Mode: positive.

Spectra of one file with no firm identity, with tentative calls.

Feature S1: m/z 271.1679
133.1019:100[C10H13+] 107.0864:94[C8H11+] 145.1012:90[C11H13+] 105.0701:86[C8H9+] 159.1171:67[C12H15+] 147.1173:63[C11H15+] 131.0855:60[C10H11+] 93.0706:60[C7H9+] 91.0548:57[C7H7+] 143.0859:54[C11H11+] 171.1164:52[C13H15+] 169.1006:52 175.1483:47[C13H19+ (C3H5NaO2 lost)] 100.1126:46 271.1674:46[precursor] 161.0972:46[C11H13O+] 135.1169:45[C10H15+] 173.1326:45[C13H17+ (C3H7NaO2 lost)] 161.1328:42[C12H17+] 187.1110:40[C11H16NaO+ (C5H8O lost)] 149.0966:40[C10H13O+] 109.0655:40[C7H9O+] 123.1173:40[C9H15+] 185.1314:39 175.1124:37[C12H15O+ (C4H9NaO lost)] 173.0959:36[C12H13O+ (C4H11NaO lost)] 83.0856:36[C6H11+] 129.0694:35[C10H9+] 137.0961:34[C9H13O+] 187.1481:32[C14H19+ (C2H5NaO2 lost)] 193.1210:30[C10H18NaO2+ (C6H6 lost)] 259.1565:30 163.1116:30[C11H15O+] 189.1269:29[C13H17O+ (C3H7NaO lost)] 199.1487:27[C15H19+ (CH5NaO2 lost)] 177.1271:26[C12H17O+ (C4H7NaO lost)]
Assignment: Best ion formula, uncertain: C16H24NaO2+. (p = 0.57)

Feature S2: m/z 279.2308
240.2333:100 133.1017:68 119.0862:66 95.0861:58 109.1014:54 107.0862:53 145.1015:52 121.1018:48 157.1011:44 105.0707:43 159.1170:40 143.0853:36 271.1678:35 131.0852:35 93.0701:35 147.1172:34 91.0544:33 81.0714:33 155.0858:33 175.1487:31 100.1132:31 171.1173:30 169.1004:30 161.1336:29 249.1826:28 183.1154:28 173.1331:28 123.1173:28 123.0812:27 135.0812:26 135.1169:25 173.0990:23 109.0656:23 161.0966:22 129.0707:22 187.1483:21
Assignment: Fragments with one fitting formula: 147.1172 C11H15+, 135.1169 C10H15+, 135.0812 C9H11O+, 133.1017 C10H13+, 123.1173 C9H15+, 123.0812 C8H11O+, 121.1018 C9H13+, 119.0862 C9H11+, 109.1014 C8H13+, 109.0656 C7H9O+, 107.0862 C8H11+, 105.0707 C8H9+, 100.1132 C6H14N+, 95.0861 C7H11+, 93.0701 C7H9+, 91.0544 C7H7+. Possible markers: 91.0544 (benzyl or tropylium). No confident formula. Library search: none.

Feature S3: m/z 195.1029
133.1020:100[C10H13+ (CH2O3 lost)] 119.0861:96[C9H11+ (C2H4O3 lost)] 95.0862:89[C7H11+] 145.1014:85 109.1016:75[C8H13+ (C3H2O3 lost)] 157.1010:56 143.0858:55 155.0856:54 169.1003:45 135.0812:45[C9H11O+ (C2H4O2 lost)] 123.0809:44[C8H11O+ (C3H4O2 lost)] 175.1482:43 161.1332:42 187.1481:38 109.0652:36[C7H9O+ (C4H6O2 lost)] 149.0958:36[C10H13O+ (CH2O2 lost)] 137.0965:34[C9H13O+ (C2H2O2 lost)] 121.0657:33[C8H9O+ (C3H6O2 lost)] 149.1330:32 159.0799:28 185.0962:24 165.0934:23 96.9618:18 153.0875:18 191.1438:17 142.0779:17[C11H10+•] 151.1122:17[C10H15O+ (CO2 lost)] 111.0805:16[C7H11O+ (C4H4O2 lost)] 163.1488:14 163.0759:14[C10H11O2+ (CH4O lost)] 145.0643:13[C10H9O+ (CH6O2 lost)] 189.1645:13 165.1280:9 137.1313:8 137.0595:7[C8H9O2+ (C3H6O lost)] 97.1008:6[C7H13+ (C4H2O3 lost)]
Assignment: Best ion formula, uncertain: C11H15O3+. (p = 0.80)

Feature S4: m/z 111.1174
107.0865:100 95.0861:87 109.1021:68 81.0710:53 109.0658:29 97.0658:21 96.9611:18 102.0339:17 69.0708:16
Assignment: Ion formula C8H15+; adduct and structure open.

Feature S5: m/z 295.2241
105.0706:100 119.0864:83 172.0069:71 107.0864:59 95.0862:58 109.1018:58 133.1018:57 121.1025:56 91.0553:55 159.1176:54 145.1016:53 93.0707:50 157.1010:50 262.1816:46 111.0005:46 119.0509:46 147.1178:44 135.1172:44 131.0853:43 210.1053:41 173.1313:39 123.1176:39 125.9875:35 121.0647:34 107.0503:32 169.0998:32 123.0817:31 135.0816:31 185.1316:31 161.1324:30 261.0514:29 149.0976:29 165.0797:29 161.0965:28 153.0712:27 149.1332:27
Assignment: Fragments with one fitting formula: 95.0862 C7H11+, 93.0707 C7H9+, 91.0553 C7H7+. Possible markers: 91.0553 (benzyl or tropylium). No confident formula. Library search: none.

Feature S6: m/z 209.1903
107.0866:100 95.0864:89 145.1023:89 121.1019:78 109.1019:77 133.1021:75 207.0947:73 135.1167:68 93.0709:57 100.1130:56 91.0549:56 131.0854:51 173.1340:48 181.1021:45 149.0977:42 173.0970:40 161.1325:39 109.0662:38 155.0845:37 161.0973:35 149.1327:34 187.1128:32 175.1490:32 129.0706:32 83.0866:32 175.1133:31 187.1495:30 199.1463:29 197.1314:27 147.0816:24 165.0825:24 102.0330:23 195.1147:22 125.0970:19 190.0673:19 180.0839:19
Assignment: Best ion formula, uncertain: C14H25O+. Some main peaks are unassigned, so the spectrum may be mixed.

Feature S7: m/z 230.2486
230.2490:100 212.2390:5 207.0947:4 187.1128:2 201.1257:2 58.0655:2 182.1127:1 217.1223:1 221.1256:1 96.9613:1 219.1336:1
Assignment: Ion formula C14H32NO+; adduct and structure open.

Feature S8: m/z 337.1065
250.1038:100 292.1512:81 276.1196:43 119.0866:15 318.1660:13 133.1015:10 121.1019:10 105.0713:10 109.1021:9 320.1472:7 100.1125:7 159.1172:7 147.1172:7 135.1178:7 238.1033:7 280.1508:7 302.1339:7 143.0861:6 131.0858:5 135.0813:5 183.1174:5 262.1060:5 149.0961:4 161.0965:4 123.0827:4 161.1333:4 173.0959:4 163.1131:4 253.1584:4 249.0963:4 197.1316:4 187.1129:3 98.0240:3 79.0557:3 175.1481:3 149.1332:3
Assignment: Fragments with one fitting formula: 159.1172 C12H15+, 147.1172 C11H15+, 143.0861 C11H11+, 135.1178 C10H15+, 135.0813 C9H11O+, 133.1015 C10H13+, 131.0858 C10H11+, 121.1019 C9H13+, 119.0866 C9H11+, 109.1021 C8H13+, 100.1125 C6H14N+. No confident formula. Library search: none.
